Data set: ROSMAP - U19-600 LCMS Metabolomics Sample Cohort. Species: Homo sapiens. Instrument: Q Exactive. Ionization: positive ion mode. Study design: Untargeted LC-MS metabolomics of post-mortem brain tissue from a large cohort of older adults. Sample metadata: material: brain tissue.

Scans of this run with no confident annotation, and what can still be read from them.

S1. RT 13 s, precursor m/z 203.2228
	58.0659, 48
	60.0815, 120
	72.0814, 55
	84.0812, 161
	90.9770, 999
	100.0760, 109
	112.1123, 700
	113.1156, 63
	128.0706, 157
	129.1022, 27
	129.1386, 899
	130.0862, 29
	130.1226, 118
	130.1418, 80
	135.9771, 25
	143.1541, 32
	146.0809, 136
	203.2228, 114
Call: [M+H]+ of C10H26N4, probably Spermine, NCCCNCCCCNCCCN.

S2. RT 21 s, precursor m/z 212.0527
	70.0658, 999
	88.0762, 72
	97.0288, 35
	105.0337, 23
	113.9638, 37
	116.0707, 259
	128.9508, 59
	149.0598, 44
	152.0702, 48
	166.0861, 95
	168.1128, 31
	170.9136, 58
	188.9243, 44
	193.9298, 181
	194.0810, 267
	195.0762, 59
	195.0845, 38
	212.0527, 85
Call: Tentative composition C7H11NNaO5+. Estimated probability 0.76.
Peaks: 70.0658 = C4H8N+ | 88.0762 = C4H10NO+ | 116.0707 = C5H10NO2+ (loss of C2HNaO3) | 212.0527 = C7H11NNaO5+ precursor

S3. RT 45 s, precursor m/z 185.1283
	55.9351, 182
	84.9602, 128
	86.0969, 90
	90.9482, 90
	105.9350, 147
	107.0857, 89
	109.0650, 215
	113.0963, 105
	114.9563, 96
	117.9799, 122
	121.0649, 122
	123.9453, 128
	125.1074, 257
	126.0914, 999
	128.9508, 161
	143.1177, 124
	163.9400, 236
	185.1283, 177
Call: Likely formula C9H16N2O2 ([M+H]+, ion C9H17N2O2+). Estimated probability 0.80.
Candidates for C9H16N2O2 [M+H]+, with the chance of each: N-[3-(2-oxopyrrolidin-1-yl)propyl]acetamide, CC(=O)NCCCN1CCCC1=O: 0.51 | none of these: 0.49
Peaks: 86.0969 = C5H12N+ (loss of C4H5NO2) | 107.0857 = C8H11+ (loss of CH6N2O2) | 109.0650 = C7H9O+ (loss of C2H8N2O) | 113.0963 = C7H13O+ (loss of C2H4N2O) | 121.0649 = C8H9O+ (loss of CH8N2O) | 125.1074 = C7H13N2+ (loss of C2H4O2) | 126.0914 = C7H12NO+ (loss of C2H5NO) | 143.1177 = C7H15N2O+ (loss of C2H2O) | 185.1283 = C9H17N2O2+ precursor

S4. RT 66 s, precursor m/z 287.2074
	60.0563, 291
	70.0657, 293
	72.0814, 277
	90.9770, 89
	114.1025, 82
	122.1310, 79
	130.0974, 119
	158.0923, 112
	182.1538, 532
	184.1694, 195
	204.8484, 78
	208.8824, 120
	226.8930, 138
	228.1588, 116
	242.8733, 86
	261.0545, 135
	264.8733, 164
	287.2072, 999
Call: Likely formula C13H26N4O3 ([M+H]+, ion C13H27N4O3+). Class: Carboxylic acids and derivatives. Estimated probability 0.86.
Peaks: 70.0657 = C4H8N+ | 72.0814 = C4H10N+ | 114.1025 = C5H12N3+ | 130.0974 = C5H12N3O+ | 158.0923 = C6H12N3O2+ | 182.1538 = C11H20NO+ | 184.1694 = C11H22NO+ | 287.2072 = C13H27N4O3+ precursor

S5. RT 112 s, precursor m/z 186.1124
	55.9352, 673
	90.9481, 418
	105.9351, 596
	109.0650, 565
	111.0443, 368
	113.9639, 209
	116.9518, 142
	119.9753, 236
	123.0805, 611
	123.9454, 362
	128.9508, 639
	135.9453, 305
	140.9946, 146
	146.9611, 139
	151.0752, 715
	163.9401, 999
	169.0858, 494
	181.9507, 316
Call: Likely formula C9H12O3 ([M+NH4]+, ion C9H16NO3+). Much of the strong signal is not assigned to this ion.

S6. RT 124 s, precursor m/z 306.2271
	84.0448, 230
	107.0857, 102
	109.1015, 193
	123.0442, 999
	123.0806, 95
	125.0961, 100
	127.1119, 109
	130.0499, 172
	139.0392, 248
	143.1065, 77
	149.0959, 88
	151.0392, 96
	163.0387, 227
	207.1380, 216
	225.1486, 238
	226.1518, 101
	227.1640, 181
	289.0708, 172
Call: The ion is C15H32NO5+. This scan alone may not settle the call. Estimated probability 0.94.
Peaks: 107.0857 = C8H11+ | 109.1015 = C8H13+ | 123.0442 = C7H7O2+ | 123.0806 = C8H11O+ | 125.0961 = C8H13O+ | 127.1119 = C8H15O+ | 139.0392 = C7H7O3+ | 143.1065 = C8H15O2+ | 149.0959 = C10H13O+ | 207.1380 = C13H19O2+ (loss of C2H13NO3) | 225.1486 = C13H21O3+ (loss of C2H11NO2) | 227.1640 = C13H23O3+ (loss of C2H9NO2)

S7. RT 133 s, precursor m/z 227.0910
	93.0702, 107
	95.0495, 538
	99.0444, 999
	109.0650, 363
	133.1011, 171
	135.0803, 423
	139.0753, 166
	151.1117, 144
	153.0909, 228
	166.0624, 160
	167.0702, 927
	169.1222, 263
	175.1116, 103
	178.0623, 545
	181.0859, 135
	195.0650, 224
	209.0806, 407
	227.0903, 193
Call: Likely formula C11H14O5 ([M+H]+, ion C11H15O5+). Estimated probability 0.83.
Peaks: 93.0702 = C7H9+ | 95.0495 = C6H7O+ | 99.0444 = C5H7O2+ | 109.0650 = C7H9O+ | 135.0803 = C9H11O+ (loss of C2H4O4) | 139.0753 = C8H11O2+ (loss of C3H4O3) | 153.0909 = C9H13O2+ (loss of C2H2O3) | 166.0624 = C9H10O3+• | 167.0702 = C9H11O3+ (loss of C2H4O2) | 178.0623 = C10H10O3+• | 181.0859 = C10H13O3+ (loss of CH2O2) | 195.0650 = C10H11O4+ (loss of CH4O) | 209.0806 = C11H13O4+ (loss of H2O) | 227.0903 = C11H15O5+ precursor

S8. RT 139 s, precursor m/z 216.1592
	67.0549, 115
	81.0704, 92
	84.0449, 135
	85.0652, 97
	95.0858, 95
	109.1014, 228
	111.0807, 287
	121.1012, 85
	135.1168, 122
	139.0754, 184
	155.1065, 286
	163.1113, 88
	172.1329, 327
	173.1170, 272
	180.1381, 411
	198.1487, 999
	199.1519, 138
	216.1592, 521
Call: Likely formula C11H21NO3 ([M+H]+, ion C11H22NO3+). Estimated probability 0.89.
Peaks: 67.0549 = C5H7+ | 81.0704 = C6H9+ | 84.0449 = C4H6NO+ | 85.0652 = C5H9O+ | 95.0858 = C7H11+ | 109.1014 = C8H13+ | 111.0807 = C7H11O+ | 121.1012 = C9H13+ (loss of C2H9NO3) | 135.1168 = C10H15+ (loss of CH7NO3) | 139.0754 = C8H11O2+ (loss of C3H11NO) | 155.1065 = C9H15O2+ (loss of C2H7NO) | 163.1113 = C11H15O+ (loss of 2 H2O + NH3) | 172.1329 = C9H18NO2+ (loss of C2H4O) | 173.1170 = C9H17O3+ (loss of C2H5N) | 180.1381 = C11H18NO+ (loss of 2 H2O) | 198.1487 = C11H20NO2+ (loss of H2O) | 216.1592 = C11H22NO3+ precursor
